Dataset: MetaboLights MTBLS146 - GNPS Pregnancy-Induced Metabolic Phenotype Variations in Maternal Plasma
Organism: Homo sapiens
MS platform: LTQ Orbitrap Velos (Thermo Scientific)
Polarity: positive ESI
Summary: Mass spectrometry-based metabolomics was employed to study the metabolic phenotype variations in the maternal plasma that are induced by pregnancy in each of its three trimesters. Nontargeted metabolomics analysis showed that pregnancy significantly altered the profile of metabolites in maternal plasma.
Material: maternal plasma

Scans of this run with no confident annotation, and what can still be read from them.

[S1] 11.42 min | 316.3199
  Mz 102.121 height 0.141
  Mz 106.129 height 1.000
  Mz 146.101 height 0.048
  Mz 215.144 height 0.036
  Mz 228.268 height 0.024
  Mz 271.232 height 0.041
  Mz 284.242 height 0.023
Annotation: Tentative composition C19H42NO2+. This scan alone may not settle the call. Some main peaks are unassigned, so the spectrum may be mixed.

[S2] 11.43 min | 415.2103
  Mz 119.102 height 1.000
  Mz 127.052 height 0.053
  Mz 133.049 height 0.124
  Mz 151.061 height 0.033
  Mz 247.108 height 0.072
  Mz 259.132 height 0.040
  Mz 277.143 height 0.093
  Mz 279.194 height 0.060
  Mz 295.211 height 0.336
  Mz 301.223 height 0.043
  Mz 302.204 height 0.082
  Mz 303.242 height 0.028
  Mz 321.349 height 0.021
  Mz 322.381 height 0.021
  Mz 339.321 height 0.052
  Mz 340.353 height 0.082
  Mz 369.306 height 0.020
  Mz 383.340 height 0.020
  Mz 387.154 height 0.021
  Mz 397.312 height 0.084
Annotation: Tentative composition C24H31O6+. This scan alone may not settle the call. Some main peaks are unassigned, so the spectrum may be mixed.

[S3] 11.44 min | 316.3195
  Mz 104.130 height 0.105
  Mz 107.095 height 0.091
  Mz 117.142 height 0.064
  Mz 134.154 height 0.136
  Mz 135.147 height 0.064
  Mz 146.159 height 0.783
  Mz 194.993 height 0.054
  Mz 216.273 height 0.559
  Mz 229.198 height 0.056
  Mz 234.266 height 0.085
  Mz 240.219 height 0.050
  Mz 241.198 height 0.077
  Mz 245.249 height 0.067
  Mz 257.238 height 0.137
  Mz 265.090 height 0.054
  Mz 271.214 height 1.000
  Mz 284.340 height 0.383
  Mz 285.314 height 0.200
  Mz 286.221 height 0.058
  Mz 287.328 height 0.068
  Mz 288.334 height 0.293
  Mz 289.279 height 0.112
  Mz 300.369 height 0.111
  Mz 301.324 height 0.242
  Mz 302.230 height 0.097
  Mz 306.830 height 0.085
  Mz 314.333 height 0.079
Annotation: Tentative composition C19H42NO2+. This scan alone may not settle the call. Some main peaks are unassigned, so the spectrum may be mixed.

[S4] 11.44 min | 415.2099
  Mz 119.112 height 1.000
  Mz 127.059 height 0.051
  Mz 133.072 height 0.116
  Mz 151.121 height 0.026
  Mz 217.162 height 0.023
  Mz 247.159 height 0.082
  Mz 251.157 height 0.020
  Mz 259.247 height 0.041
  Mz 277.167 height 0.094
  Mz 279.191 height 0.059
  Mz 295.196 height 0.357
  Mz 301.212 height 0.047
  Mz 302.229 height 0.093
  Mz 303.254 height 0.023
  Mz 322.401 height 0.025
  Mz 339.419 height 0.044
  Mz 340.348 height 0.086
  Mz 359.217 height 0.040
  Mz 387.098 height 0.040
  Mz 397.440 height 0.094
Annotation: Tentative composition C24H31O6+. This scan alone may not settle the call. Some main peaks are unassigned, so the spectrum may be mixed.

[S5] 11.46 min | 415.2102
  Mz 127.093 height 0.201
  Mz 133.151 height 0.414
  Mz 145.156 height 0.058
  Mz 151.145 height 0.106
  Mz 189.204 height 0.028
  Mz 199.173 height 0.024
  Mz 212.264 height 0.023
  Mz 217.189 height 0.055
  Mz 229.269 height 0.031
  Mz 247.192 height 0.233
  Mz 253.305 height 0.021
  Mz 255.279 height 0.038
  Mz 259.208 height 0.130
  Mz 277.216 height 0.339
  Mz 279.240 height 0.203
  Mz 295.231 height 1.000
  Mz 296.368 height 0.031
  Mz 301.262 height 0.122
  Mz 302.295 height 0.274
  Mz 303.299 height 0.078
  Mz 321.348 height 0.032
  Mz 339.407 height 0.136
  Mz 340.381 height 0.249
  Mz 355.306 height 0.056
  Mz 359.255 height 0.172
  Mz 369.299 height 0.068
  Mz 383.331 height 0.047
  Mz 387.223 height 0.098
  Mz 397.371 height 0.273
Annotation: Tentative composition C24H31O6+. This scan alone may not settle the call. Some main peaks are unassigned, so the spectrum may be mixed.

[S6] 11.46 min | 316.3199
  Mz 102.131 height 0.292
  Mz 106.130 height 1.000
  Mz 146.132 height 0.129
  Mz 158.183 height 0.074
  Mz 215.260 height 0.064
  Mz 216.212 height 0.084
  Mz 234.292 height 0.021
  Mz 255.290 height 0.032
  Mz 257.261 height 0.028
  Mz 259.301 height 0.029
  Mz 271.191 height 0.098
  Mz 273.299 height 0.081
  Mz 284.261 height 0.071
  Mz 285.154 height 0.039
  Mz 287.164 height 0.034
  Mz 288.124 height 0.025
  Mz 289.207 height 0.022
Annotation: Tentative composition C19H42NO2+. This scan alone may not settle the call. Some main peaks are unassigned, so the spectrum may be mixed.

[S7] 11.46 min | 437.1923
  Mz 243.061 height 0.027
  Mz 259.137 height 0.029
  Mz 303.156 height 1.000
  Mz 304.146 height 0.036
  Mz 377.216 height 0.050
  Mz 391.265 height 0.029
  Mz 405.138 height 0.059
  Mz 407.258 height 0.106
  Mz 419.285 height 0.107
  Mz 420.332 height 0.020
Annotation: Tentative composition C24H30NaO6+. Another ion of the same compound would help confirm this.
Peaks:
  303.156 = C16H24NaO4+

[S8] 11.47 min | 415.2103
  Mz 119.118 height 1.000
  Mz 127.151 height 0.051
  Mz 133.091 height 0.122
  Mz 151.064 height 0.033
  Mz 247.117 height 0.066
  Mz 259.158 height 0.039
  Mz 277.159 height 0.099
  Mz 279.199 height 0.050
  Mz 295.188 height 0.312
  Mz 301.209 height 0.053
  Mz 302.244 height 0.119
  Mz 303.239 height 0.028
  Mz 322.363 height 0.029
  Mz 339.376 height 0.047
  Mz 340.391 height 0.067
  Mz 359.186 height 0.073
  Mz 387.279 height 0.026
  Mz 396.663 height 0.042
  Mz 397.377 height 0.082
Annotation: Tentative composition C24H31O6+. This scan alone may not settle the call. Some main peaks are unassigned, so the spectrum may be mixed.

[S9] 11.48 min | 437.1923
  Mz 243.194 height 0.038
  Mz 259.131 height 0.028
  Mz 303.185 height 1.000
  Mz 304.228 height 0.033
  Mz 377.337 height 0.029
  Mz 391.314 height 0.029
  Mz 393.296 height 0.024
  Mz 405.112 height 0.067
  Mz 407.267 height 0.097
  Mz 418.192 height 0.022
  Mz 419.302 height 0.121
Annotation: Tentative composition C24H30NaO6+. Another ion of the same compound would help confirm this. Some main peaks are unassigned, so the spectrum may be mixed.

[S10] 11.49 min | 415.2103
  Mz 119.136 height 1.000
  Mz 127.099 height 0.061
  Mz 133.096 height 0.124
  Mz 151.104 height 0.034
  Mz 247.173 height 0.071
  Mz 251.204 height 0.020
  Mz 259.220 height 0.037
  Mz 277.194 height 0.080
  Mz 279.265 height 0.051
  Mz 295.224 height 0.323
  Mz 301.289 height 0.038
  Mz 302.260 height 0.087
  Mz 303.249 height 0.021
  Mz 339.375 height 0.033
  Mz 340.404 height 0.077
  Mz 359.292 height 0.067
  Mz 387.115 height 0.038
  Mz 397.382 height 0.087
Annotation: Tentative composition C24H31O6+. This scan alone may not settle the call. Some main peaks are unassigned, so the spectrum may be mixed.

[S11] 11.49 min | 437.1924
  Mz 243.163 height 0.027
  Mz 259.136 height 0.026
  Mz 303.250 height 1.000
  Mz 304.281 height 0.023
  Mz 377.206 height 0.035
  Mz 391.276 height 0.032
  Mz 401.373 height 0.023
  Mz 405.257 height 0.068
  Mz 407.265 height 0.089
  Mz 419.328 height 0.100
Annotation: Tentative composition C24H30NaO6+. Another ion of the same compound would help confirm this. Some main peaks are unassigned, so the spectrum may be mixed.

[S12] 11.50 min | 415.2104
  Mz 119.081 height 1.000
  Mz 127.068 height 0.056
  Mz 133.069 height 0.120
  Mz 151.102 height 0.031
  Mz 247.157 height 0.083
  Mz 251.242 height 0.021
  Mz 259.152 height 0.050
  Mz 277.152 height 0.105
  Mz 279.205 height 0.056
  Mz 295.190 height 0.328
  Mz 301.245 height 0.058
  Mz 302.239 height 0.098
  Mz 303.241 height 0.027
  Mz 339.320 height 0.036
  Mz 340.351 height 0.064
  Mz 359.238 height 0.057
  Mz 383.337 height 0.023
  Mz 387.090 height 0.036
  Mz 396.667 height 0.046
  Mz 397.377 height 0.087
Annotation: Tentative composition C24H31O6+. This scan alone may not settle the call. Some main peaks are unassigned, so the spectrum may be mixed.

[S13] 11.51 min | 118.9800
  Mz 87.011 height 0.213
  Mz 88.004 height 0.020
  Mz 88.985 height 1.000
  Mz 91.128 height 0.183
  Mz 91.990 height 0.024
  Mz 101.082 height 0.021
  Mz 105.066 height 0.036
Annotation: Reads as inorganic or metal-containing ion. This scan alone may not settle the call.

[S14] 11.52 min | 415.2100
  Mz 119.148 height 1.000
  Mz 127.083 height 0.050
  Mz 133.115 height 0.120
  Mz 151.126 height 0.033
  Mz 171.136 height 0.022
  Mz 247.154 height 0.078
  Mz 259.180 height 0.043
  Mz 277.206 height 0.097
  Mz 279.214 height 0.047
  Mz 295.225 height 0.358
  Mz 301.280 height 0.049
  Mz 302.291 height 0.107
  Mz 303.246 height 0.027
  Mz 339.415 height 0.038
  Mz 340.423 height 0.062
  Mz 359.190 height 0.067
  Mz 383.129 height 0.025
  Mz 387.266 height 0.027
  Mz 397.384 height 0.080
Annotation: Tentative composition C24H31O6+. This scan alone may not settle the call. Some main peaks are unassigned, so the spectrum may be mixed.

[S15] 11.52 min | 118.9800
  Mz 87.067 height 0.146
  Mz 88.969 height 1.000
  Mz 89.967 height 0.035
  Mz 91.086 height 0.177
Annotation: Reads as inorganic or metal-containing ion. This scan alone may not settle the call.

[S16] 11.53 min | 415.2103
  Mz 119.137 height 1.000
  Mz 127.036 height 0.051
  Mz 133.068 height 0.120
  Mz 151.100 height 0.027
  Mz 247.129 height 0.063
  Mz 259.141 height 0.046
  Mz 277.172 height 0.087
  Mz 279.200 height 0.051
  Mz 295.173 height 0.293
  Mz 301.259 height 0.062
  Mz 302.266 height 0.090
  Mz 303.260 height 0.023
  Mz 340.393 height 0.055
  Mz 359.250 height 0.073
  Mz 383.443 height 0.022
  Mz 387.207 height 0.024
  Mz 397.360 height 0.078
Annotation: Tentative composition C24H31O6+. This scan alone may not settle the call. Some main peaks are unassigned, so the spectrum may be mixed.
